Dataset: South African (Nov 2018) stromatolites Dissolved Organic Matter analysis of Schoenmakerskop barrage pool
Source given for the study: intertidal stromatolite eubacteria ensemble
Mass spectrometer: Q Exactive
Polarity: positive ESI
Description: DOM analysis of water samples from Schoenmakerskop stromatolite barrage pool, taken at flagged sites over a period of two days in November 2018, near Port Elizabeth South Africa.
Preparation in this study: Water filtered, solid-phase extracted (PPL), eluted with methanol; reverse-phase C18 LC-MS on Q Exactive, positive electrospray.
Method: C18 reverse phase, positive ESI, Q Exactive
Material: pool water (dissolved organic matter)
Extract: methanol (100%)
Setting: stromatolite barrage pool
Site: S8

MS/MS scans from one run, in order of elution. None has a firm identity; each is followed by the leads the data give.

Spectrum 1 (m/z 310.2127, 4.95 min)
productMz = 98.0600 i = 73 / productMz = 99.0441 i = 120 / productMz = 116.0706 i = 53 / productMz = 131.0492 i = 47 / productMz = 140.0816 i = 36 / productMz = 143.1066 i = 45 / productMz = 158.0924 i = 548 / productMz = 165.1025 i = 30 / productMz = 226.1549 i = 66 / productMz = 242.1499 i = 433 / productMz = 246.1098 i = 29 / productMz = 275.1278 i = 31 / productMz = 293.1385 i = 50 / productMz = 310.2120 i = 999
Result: Mass differences fit C5H8 to 242.1499. Candidate ion formulas, none certain: C16H28N3O3+ (score 0.69, explains 67%). Under C16H28N3O3+: main product ions: 242.1499 C11H20N3O3+, 226.1549 C11H20N3O2+, 165.1025 C9H13N2O+, 158.0924 C6H12N3O2+, 143.1066 C8H15O2+, 140.0816 C6H10N3O+, 131.0492 C9H7O+, 116.0706 C5H10NO2+, 99.0441 C5H7O2+, 98.0600 C5H8NO+. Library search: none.

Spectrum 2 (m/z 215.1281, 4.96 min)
productMz = 95.0856 i = 158 label = C7H11+ / productMz = 97.0648 i = 148 label = C6H9O+ / productMz = 111.0804 i = 122 label = C7H11O+ / productMz = 113.0961 i = 204 label = C7H13O+ / productMz = 119.0855 i = 156 label = C9H11+ (C2H8O4 lost) / productMz = 136.1202 i = 141 / productMz = 137.0961 i = 126 label = C9H13O+ (C2H6O3 lost) / productMz = 155.1067 i = 848 label = C9H15O2+ (C2H4O2 lost) / productMz = 169.1224 i = 151 label = C10H17O2+ (CH2O2 lost) / productMz = 179.1067 i = 149 label = C11H15O2+ (2 H2O lost) / productMz = 180.1100 i = 295 / productMz = 197.0704 i = 196 / productMz = 197.1171 i = 361 label = C11H17O3+ (H2O lost) / productMz = 198.1206 i = 999
Result: C11H19O4+; most likely C11H18O4 as [M+H]+. No structure assigned.

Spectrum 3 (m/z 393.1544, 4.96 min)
productMz = 107.0855 i = 44 label = C8H11+ / productMz = 133.1010 i = 36 / productMz = 135.1168 i = 116 label = C10H15+ / productMz = 161.0961 i = 51 label = C11H13O+ / productMz = 179.1066 i = 194 label = C11H15O2+ / productMz = 197.1171 i = 999 label = C11H17O3+ / productMz = 267.1351 i = 23 / productMz = 317.1396 i = 29 / productMz = 329.1397 i = 26 / productMz = 347.1509 i = 23 / productMz = 357.1348 i = 27 / productMz = 375.1458 i = 40 / productMz = 378.1534 i = 29 / productMz = 393.1543 i = 40 label = C20H25O8+ (precursor)
Result: C20H25O8+; most likely C20H24O8 as [M+H]+. No structure assigned.

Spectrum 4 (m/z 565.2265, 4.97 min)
productMz = 171.0045 i = 156 / productMz = 179.9937 i = 92 / productMz = 214.9943 i = 646 / productMz = 223.0357 i = 297 / productMz = 238.0466 i = 105 / productMz = 267.0257 i = 351 / productMz = 282.0362 i = 321 / productMz = 282.0723 i = 190 label = C12H16N3OS2+ / productMz = 284.0521 i = 359 / productMz = 326.0624 i = 114 label = C13H16N3O3S2+ / productMz = 353.1467 i = 115 label = C16H25N4OS2+ / productMz = 425.1308 i = 101 label = C18H25N4O4S2+ / productMz = 521.2360 i = 117 label = C24H37N6O3S2+ (CO2 lost) / productMz = 565.2256 i = 999 label = C25H37N6O5S2+ (precursor)
Result: Tentative composition C25H37N6O5S2+.

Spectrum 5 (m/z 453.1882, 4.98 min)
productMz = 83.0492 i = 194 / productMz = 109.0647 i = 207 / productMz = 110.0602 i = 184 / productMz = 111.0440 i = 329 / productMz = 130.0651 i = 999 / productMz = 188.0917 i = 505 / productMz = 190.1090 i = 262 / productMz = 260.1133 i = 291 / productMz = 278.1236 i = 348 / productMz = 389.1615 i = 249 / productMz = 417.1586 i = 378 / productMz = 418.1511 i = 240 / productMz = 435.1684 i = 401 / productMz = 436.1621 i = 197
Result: Mass differences fit NH3 to 436.1621, H2O + NH3 to 418.1511. Low-mass fragments fit 130.0651 C9H8N+, 111.0440 C6H7O2+, 110.0602 C6H8NO+, 109.0647 C7H9O+, 83.0492 C5H7O+. Formula: undetermined. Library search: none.

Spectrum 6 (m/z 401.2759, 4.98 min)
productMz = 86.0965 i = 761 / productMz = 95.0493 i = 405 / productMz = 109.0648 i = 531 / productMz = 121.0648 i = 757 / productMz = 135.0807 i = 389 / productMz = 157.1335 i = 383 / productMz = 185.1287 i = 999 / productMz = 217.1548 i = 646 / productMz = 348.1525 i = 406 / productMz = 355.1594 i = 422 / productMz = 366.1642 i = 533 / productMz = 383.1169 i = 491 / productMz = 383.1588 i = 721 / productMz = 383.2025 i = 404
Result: Low-mass fragments fit 157.1335 C8H17N2O+, 135.0807 C9H11O+, 121.0648 C8H9O+, 109.0648 C7H9O+, 95.0493 C6H7O+, 86.0965 C5H12N+. Candidate ion formulas, none certain: C19H37N4O5+ (score 0.18, explains 70%). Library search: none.

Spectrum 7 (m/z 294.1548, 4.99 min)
productMz = 87.0441 i = 999 label = C4H7O2+ / productMz = 105.0546 i = 409 label = C4H9O3+ / productMz = 131.0702 i = 14 / productMz = 155.0701 i = 345 label = C8H11O3+ / productMz = 173.0807 i = 343 label = C8H13O4+ / productMz = 191.0912 i = 255 label = C8H15O5+ / productMz = 259.1175 i = 51 label = C12H19O6+ (H2O + NH3 lost) / productMz = 277.1281 i = 21
Result: Tentatively 3R-[3R-(3R-Hydroxybutyryloxy)-butyryloxy)buteric acid, CC(O)CC(=O)OC(C)CC(=O)OC(C)CC(=O)O (C12H20O7, [M+NH4]+). Likely class: Carboxylic acids and derivatives.
Structure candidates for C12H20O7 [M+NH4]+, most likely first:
- 3R-[3R-(3R-Hydroxybutyryloxy)-butyryloxy)buteric acid, CC(O)CC(=O)OC(C)CC(=O)OC(C)CC(=O)O: 70%
- other: 30%

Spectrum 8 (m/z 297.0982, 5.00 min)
productMz = 145.0066 i = 92 / productMz = 191.1064 i = 129 / productMz = 195.1013 i = 115 / productMz = 209.1169 i = 62 / productMz = 212.0691 i = 68 / productMz = 219.1015 i = 82 / productMz = 233.1171 i = 95 / productMz = 237.1117 i = 106 / productMz = 251.0921 i = 69 label = C14H11N4O+ (CH2O2 lost) / productMz = 253.1087 i = 139 label = C14H13N4O+ (CO2 lost) / productMz = 261.1124 i = 64 / productMz = 279.0879 i = 999 label = C15H11N4O2+ (H2O lost) / productMz = 279.1206 i = 95 / productMz = 297.0981 i = 876 label = C15H13N4O3+ (precursor)
Result: Tentatively 4-Carboxynevirapine, O=C1Nc2c(C(=O)O)ccnc2N(C2CC2)c2ncccc21 (C15H12N4O3, [M+H]+).
Structure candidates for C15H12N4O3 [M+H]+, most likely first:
- 4-Carboxynevirapine, O=C1Nc2c(C(=O)O)ccnc2N(C2CC2)c2ncccc21: 55%
- other: 45%

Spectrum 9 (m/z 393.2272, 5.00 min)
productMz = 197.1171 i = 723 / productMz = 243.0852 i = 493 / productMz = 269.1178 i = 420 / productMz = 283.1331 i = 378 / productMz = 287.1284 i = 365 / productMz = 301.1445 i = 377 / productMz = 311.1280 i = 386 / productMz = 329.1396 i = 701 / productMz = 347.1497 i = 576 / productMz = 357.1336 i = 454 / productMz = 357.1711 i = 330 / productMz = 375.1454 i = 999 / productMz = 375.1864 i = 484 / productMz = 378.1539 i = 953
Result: Composition C22H33O6+; not identified further. This scan alone may not settle the call.

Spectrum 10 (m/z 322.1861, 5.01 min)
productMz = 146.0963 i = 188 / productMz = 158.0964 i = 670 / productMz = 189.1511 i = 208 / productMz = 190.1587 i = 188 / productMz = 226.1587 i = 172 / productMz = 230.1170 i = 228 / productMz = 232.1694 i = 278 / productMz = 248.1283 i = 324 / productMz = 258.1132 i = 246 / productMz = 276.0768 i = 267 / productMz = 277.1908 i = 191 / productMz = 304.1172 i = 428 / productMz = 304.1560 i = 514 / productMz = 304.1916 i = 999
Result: Formula: undetermined. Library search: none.

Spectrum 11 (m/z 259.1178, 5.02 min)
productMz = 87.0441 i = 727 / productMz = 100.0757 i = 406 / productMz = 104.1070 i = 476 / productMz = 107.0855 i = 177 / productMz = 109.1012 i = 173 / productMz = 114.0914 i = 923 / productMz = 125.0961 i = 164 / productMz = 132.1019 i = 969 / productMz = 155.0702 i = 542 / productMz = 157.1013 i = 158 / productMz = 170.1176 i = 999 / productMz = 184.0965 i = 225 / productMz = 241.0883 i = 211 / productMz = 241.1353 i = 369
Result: Composition C12H19O6+; not identified further. This scan alone may not settle the call.

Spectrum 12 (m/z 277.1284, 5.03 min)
productMz = 87.0441 i = 999 label = C4H7O2+ / productMz = 105.0546 i = 278 label = C4H9O3+ / productMz = 155.0703 i = 127 label = C8H11O3+ / productMz = 157.1011 i = 30 / productMz = 161.0961 i = 28 / productMz = 171.1168 i = 25 / productMz = 173.0813 i = 89 label = C8H13O4+ / productMz = 189.0897 i = 27 / productMz = 191.0916 i = 41 label = C8H15O5+ (C4H6O2 lost) / productMz = 213.1271 i = 26 / productMz = 217.1200 i = 36 / productMz = 231.1134 i = 789 / productMz = 259.1073 i = 167 / productMz = 259.1367 i = 44
Result: [M+H]+ of C12H20O7; a weak lead is 3R-[3R-(3R-Hydroxybutyryloxy)-butyryloxy)buteric acid, CC(O)CC(=O)OC(C)CC(=O)OC(C)CC(=O)O or something close to it.
Structure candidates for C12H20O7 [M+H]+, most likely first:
- 3R-[3R-(3R-Hydroxybutyryloxy)-butyryloxy)buteric acid, CC(O)CC(=O)OC(C)CC(=O)OC(C)CC(=O)O: 37%
- other: 63%

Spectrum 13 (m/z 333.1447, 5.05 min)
productMz = 124.0393 i = 65 label = C6H6NO2+ / productMz = 135.0440 i = 466 label = C8H7O2+ / productMz = 150.0549 i = 38 / productMz = 168.0655 i = 212 label = C8H10NO3+ / productMz = 255.1113 i = 37 / productMz = 269.1200 i = 22 / productMz = 283.1077 i = 22 / productMz = 287.1333 i = 35 / productMz = 301.1183 i = 999 label = C16H17N2O4+ (CH4O lost) / productMz = 301.1487 i = 37 / productMz = 315.0949 i = 67 / productMz = 315.1292 i = 59 / productMz = 315.1664 i = 40 / productMz = 333.1412 i = 161 label = C17H21N2O5+ (precursor)
Result: Tentative composition C17H21N2O5+.

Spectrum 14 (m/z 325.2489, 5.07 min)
productMz = 84.0809 i = 55 label = C5H10N+ / productMz = 89.1073 i = 35 / productMz = 100.0393 i = 49 label = C4H6NO2+ / productMz = 109.0648 i = 29 / productMz = 123.0803 i = 24 / productMz = 154.0862 i = 306 label = C8H12NO2+ / productMz = 171.1129 i = 176 label = C8H15N2O2+ / productMz = 172.0968 i = 637 label = C8H14NO3+ / productMz = 189.1233 i = 912 label = C8H17N2O3+ / productMz = 201.1241 i = 46 label = C9H17N2O3+ / productMz = 255.1704 i = 59 label = C13H23N2O3+ (C5H10 lost) / productMz = 257.1859 i = 451 label = C13H25N2O3+ (C5H8 lost) / productMz = 307.1145 i = 39 / productMz = 325.2485 i = 999 label = C18H33N2O3+ (precursor)
Result: C18H33N2O3+; most likely C18H32N2O3 as [M+H]+. No structure assigned.

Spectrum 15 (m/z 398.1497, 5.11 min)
productMz = 182.0495 i = 550 label = C6H8N5S+ / productMz = 231.0700 i = 36 / productMz = 248.0965 i = 110 label = C11H14N5S+ / productMz = 266.1071 i = 999 label = C11H16N5OS+ / productMz = 299.1270 i = 16 / productMz = 317.1378 i = 30 / productMz = 335.1484 i = 29 / productMz = 345.1325 i = 28 / productMz = 345.1698 i = 17 / productMz = 354.1271 i = 17 / productMz = 363.1430 i = 59 / productMz = 363.1810 i = 15 / productMz = 381.1533 i = 41 / productMz = 398.1493 i = 239 label = C16H24N5O5S+ (precursor)
Result: Tentatively 2-Methylthioribosyl-trans-zeatin, CSc1nc(NCC=C(C)CO)c2ncn(C3OC(CO)C(O)C3O)c2n1 (C16H23N5O5S, [M+H]+).
Structure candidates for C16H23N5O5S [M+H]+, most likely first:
- 2-Methylthioribosyl-trans-zeatin, CSc1nc(NCC=C(C)CO)c2ncn(C3OC(CO)C(O)C3O)c2n1: 70%
- other: 30%
